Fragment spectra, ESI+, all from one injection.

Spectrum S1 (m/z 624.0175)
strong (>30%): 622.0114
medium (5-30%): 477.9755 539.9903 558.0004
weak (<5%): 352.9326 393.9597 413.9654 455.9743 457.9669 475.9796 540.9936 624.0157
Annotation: Likely inorganic or metal-containing ion. tR 10.0 min.

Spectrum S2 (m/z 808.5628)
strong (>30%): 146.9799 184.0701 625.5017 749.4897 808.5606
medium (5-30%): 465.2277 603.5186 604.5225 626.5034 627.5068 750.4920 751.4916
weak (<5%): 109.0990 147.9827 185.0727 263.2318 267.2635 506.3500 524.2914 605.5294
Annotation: Tentative composition C42H83NO11P+. This scan alone may not settle the call. tR 10.2 min.
Peaks:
  603.5186 C35H71O7+
  625.5017 C37H69O7+ loss of C5H14NO4P
  749.4897 C39H74O11P+ loss of C3H9N
  808.5606 C42H83NO11P+ precursor
Possible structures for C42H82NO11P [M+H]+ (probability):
  CCCCCCCCCCCCCCCC(=O)OCC(COP(=O)([O-])OCC[N+](C)(C)C)OC(=O)CCCCCCCC1OOC(CCCCCCCC)O1 28%
  not listed 72%

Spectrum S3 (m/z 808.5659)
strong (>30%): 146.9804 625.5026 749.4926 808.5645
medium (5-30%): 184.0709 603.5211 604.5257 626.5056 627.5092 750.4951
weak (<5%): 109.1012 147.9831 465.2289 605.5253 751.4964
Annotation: Tentative composition C42H83NO11P+. This scan alone may not settle the call. tR 10.2 min.
Peaks:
  625.5026 C37H69O7+ loss of C5H14NO4P
  749.4926 C39H74O11P+ loss of C3H9N
  750.4951 C38H73NO11P+ loss of C4H10
  808.5645 C42H83NO11P+ precursor
Possible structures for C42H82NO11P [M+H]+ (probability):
  CCCCCCCCCCCCCCCC(=O)OCC(COP(=O)([O-])OCC[N+](C)(C)C)OC(=O)CCCCCCCC1OOC(CCCCCCCC)O1 28%
  not listed 72%

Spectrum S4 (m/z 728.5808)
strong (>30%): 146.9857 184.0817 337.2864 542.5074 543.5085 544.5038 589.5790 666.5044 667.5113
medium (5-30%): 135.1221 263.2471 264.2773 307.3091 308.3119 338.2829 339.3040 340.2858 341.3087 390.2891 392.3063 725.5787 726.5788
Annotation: No confident match or formula. tR 10.9 min.

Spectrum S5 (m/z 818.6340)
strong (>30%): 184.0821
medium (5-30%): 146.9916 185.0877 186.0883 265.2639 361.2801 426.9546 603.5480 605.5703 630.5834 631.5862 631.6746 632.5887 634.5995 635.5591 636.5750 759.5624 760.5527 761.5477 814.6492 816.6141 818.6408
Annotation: Tentative composition C47H90NNaO6P+. This ion alone may not settle the call. tR 11.7 min.

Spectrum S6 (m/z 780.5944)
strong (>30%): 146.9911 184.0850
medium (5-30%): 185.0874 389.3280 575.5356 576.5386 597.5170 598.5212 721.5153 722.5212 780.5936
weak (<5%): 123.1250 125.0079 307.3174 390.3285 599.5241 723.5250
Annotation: Tentative composition C45H83NO7P+. This scan alone may not settle the call. tR 12.2 min.
Peaks:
  575.5356 C38H71O3+
  721.5153 C42H74O7P+ loss of C3H9N
  780.5936 C45H83NO7P+ precursor

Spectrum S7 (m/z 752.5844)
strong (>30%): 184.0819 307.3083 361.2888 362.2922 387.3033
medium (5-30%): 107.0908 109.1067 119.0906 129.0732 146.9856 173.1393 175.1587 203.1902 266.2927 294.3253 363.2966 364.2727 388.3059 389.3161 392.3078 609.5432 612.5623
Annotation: Not annotated. tR 12.4 min.

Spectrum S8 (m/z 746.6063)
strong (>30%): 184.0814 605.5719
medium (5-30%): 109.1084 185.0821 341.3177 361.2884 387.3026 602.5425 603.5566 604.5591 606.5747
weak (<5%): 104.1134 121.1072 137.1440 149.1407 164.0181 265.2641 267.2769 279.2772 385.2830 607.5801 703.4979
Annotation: Tentative composition C42H85NO7P+. This scan alone may not settle the call. tR 12.4 min.

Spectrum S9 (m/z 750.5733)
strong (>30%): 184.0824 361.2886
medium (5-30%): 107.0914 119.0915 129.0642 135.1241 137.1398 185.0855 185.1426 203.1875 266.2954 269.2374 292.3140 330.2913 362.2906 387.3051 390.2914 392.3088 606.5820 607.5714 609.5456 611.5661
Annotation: Unknown. tR 12.4 min.

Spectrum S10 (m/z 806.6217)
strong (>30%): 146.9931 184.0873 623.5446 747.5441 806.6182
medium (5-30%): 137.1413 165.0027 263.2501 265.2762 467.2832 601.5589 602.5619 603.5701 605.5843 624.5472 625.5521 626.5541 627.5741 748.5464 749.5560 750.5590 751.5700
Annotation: Mass differences fit C3H9N to 747.5441, C6H12O6 to 626.5541. tR 12.5 min.

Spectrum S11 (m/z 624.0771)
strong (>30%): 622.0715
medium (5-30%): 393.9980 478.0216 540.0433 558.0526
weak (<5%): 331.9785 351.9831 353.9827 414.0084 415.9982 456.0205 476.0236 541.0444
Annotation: Tentative formulas, best first: C17H28N3O18P2+, score 0.16. tR 12.6 min.

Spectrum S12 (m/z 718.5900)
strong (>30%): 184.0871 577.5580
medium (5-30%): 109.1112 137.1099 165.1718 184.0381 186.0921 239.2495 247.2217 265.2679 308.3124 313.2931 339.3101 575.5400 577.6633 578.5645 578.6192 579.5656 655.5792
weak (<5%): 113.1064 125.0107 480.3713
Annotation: Tentative composition C44H80NO6+. This scan alone may not settle the call. tR 12.6 min.
Peaks:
  184.0381 C11H6NO2+
  575.5400 C38H71O3+ loss of C6H9NO3
  578.5645 C41H72N+ loss of C3H8O6
  579.5656 C38H75O3+ loss of C6H5NO3

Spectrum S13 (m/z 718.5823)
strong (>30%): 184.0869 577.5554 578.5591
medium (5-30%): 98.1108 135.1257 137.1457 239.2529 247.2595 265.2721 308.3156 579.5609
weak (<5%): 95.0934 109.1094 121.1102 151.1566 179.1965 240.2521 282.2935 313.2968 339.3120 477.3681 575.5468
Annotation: Tentative composition C40H80NO9+. This scan alone may not settle the call. tR 12.7 min.
Peaks:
  577.5554 C38H73O3+ loss of C2H7NO6

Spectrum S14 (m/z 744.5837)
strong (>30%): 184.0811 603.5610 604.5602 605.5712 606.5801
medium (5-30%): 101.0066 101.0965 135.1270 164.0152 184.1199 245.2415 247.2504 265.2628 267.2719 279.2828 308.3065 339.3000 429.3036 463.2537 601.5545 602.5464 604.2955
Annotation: Tentative composition C42H83NO7P+. This scan alone may not settle the call. tR 12.8 min.
Peaks:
  101.0965 C6H13O+
  601.5545 C40H73O3+ loss of C2H10NO4P
  602.5464 C39H72NO3+ loss of C3H11O4P
  606.5801 C39H76NO3+ loss of C3H7O4P

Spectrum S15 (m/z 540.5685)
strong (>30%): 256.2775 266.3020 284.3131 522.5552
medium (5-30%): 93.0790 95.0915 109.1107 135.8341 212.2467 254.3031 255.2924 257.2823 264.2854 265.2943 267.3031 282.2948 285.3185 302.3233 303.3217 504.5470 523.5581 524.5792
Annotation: Tentative composition C35H74NO2+. Much of the strong signal is not assigned to this ion. tR 13.0 min.

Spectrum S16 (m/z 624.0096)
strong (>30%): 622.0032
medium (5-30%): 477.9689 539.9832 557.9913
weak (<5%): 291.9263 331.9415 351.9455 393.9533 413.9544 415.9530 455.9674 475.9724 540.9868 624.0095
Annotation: Likely inorganic or metal-containing ion. tR 13.3 min.

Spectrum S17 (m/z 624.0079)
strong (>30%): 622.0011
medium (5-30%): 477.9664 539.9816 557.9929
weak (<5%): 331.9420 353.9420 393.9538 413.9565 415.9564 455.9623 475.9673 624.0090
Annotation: Likely inorganic or metal-containing ion. tR 13.3 min.

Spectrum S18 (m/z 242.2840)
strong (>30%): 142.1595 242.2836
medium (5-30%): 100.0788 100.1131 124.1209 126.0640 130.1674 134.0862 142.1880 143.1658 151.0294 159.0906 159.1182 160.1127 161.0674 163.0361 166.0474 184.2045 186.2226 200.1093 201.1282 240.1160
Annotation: Ion formula C16H36N+; adduct and structure open. tR 16.2 min.

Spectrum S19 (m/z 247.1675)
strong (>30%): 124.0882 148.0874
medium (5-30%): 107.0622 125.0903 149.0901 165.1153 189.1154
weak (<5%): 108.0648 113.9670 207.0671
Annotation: Tentative composition C16H23O2+. This scan alone may not settle the call. tR 16.3 min.

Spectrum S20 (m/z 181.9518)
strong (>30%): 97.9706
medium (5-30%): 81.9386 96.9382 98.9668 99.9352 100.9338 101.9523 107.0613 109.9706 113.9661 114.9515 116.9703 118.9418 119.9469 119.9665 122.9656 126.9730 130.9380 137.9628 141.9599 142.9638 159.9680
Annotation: Likely inorganic or metal-containing ion. This scan alone may not settle the call. tR 16.7 min.

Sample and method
Organism or sample type: Homo sapiens
Instrument: maXis
Material: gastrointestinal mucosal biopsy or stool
Method: organic extract, maXis
Study: Human dataset
